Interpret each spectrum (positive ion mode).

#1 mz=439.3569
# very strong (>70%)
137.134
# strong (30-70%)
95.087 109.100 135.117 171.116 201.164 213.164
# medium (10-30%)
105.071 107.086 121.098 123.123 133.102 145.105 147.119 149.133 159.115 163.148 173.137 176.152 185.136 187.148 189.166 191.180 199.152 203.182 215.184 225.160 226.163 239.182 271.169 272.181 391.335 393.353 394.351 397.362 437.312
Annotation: The ion is C30H47O2+. tR 7.2 min.

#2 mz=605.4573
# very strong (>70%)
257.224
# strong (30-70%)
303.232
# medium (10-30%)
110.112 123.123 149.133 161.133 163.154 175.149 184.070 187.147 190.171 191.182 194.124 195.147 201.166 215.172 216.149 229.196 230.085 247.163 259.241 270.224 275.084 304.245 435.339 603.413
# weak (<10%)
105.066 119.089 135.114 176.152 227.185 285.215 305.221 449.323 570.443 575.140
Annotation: Best ion formula, uncertain: C40H61O4+. tR 7.1 min.
Assigned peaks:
- m/z 149.133 C11H17+
- m/z 161.133 C12H17+
- m/z 175.149 C13H19+
- m/z 187.147 C14H19+
- m/z 229.196 C17H25+
- m/z 257.224 C19H29+
- m/z 259.241 C19H31+
- m/z 303.232 C20H31O2+

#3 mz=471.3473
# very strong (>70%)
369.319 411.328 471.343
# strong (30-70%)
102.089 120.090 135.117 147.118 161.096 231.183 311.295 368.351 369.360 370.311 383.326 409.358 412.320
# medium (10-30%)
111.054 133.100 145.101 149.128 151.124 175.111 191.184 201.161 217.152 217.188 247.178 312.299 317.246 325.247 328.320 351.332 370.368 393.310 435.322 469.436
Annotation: The ion is C30H47O4+. Some main peaks are unassigned, so the spectrum may be mixed. tR 7.4 min.

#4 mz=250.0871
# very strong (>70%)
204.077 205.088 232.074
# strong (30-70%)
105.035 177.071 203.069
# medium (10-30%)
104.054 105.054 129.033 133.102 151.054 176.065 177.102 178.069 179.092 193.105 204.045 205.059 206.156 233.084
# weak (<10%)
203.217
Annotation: The ion is C16H12NO2+. This scan alone may not settle the call. Some main peaks are unassigned, so the spectrum may be mixed. tR 7.4 min.

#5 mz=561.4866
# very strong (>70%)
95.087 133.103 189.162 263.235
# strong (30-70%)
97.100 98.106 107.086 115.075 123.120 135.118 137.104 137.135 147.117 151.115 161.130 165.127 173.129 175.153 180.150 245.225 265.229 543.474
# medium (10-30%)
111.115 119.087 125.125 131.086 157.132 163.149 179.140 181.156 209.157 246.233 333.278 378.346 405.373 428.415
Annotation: The ion is C36H65O4+. tR 7.4 min.

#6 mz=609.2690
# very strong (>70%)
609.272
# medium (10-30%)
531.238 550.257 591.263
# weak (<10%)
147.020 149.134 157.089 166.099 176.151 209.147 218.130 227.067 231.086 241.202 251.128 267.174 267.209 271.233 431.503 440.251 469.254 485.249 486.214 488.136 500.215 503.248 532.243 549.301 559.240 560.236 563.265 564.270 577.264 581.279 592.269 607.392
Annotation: Best ion formula, uncertain: C35H37N4O6+. Class: Tetrapyrroles and derivatives. tR 7.3 min.
Assigned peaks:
- m/z 227.067 C9H11N2O5+
- m/z 241.202 C12H25N4O+
- m/z 267.174 C19H23O+
- m/z 267.209 C20H27+
- m/z 486.214 C32H28N3O2+ loss of C3H9NO4
- m/z 500.215 C29H30N3O5+ loss of C6H7NO
- m/z 531.238 C33H31N4O3+ loss of C2H6O3
- m/z 563.265 C34H35N4O4+ loss of CH2O2
- m/z 581.279 C34H37N4O5+ loss of CO
- m/z 591.263 C35H35N4O5+ loss of H2O
- m/z 609.272 C35H37N4O6+ (precursor)

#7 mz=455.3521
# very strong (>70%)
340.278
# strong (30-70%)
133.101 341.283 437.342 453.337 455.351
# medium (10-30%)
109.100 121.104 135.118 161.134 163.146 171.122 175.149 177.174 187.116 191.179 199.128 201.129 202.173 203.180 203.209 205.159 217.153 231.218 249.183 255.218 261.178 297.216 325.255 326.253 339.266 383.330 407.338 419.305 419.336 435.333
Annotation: Ion C30H47O3+, likely [M+H]+ of C30H46O3; structure open. tR 7.6 min.

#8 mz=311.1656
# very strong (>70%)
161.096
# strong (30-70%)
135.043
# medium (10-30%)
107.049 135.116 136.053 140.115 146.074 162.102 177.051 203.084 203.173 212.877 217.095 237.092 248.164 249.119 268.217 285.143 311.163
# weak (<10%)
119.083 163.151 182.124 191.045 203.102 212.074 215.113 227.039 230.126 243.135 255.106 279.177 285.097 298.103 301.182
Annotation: Likely Avobenzone, COc1ccc(C(=O)CC(=O)c2ccc(C(C)(C)C)cc2)cc1 or a close isomer (C20H22O3, [M+H]+). Class: Linear 1,3-diarylpropanoids. tR 7.3 min.
Assigned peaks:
- m/z 107.049 C7H7O+
- m/z 135.043 C8H7O2+ loss of C12H16O
- m/z 135.116 C10H15+ loss of C10H8O3
- m/z 161.096 C11H13O+ loss of C9H10O2
- m/z 237.092 C16H13O2+ loss of C4H10O
- m/z 311.163 C20H23O3+ (precursor)
Possible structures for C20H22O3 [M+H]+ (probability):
- Avobenzone, COc1ccc(C(=O)CC(=O)c2ccc(C(C)(C)C)cc2)cc1 (0.32)
- 1-(4-tert-butylphenyl)-3-(3-methoxyphenyl)propane-1,3-dione, COc1cccc(C(=O)CC(=O)c2ccc(C(C)(C)C)cc2)c1 (0.06)
- other (0.62)

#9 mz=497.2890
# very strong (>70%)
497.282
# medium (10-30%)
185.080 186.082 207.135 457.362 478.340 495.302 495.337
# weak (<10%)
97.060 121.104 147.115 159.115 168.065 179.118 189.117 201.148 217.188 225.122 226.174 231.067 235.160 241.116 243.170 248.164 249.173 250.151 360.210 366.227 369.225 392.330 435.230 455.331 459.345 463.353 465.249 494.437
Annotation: Best ion formula, uncertain: C28H42NaO6+. Another ion of the same compound would help confirm this. tR 7.3 min.

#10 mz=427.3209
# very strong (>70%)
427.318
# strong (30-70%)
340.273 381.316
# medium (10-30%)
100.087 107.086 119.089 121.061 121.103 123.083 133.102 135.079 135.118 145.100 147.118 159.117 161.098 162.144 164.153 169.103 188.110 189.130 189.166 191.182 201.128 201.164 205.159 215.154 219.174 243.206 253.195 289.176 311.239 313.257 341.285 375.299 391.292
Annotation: Best ion formula, uncertain: C28H43O3+. tR 7.5 min.

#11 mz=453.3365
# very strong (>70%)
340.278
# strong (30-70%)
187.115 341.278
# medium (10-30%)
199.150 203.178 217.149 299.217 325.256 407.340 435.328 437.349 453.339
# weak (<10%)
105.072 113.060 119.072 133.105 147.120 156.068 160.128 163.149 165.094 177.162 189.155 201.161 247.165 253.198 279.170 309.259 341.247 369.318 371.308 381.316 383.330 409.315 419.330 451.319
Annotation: Best ion formula, uncertain: C30H45O3+. Some main peaks are unassigned, so the spectrum may be mixed. tR 7.6 min.

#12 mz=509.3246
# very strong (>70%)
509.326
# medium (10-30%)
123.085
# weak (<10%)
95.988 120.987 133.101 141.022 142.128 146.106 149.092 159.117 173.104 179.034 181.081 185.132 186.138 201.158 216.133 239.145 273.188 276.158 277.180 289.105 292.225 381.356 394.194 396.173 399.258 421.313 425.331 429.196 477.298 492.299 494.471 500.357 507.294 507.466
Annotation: The ion is C30H46NaO5+. Another ion of the same compound would help confirm this. tR 7.1 min.

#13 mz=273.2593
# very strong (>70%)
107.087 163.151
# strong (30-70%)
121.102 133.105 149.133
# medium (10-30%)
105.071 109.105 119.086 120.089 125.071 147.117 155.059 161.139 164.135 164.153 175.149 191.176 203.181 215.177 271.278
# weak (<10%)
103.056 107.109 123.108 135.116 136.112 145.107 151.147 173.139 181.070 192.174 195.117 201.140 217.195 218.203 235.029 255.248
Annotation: Best ion formula, uncertain: C20H33+. Some main peaks are unassigned, so the spectrum may be mixed. tR 7.5 min.

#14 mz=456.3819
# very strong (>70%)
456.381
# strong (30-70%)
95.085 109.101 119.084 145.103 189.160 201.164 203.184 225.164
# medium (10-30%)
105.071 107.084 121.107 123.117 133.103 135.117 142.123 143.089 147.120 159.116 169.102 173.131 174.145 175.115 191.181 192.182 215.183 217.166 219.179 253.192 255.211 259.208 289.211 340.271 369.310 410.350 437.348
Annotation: Best ion formula, uncertain: C30H50NO2+. Another ion of the same compound would help confirm this. tR 7.2 min.

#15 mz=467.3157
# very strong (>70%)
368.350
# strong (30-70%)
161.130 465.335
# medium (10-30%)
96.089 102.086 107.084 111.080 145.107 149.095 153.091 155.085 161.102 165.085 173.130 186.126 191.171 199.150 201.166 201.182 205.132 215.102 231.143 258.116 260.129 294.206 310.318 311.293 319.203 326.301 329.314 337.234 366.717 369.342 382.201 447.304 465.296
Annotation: Low-mass fragments fit 145.107 C5H13N4O+. tR 7.4 min.

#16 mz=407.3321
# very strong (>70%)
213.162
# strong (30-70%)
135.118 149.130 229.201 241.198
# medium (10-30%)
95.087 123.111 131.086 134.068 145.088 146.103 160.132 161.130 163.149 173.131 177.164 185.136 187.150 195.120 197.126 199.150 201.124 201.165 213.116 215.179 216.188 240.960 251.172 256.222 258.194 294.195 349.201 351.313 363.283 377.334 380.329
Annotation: Low-mass fragments fit 163.149 C12H19+, 131.086 C10H11+. tR 7.2 min.

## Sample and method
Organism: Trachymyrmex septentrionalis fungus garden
Mass spectrometer: maXis
Preparation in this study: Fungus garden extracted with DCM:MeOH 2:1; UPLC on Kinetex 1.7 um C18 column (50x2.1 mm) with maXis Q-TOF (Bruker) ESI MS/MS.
Material: fungus garden
Extract: DCM:MeOH 2:1
Method: C18 UHPLC, maXis Q-TOF ESI
Data set: 20180213 NSF FGA metadata MassIVE
Accession: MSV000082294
